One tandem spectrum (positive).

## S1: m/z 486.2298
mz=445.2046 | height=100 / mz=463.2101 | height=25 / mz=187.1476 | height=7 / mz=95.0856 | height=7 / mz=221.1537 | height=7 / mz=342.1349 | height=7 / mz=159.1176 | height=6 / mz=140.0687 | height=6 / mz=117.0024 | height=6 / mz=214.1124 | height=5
Low-mass fragments fit 159.1176 C12H15+, 95.0856 C7H11+. Retention 5.4 min.
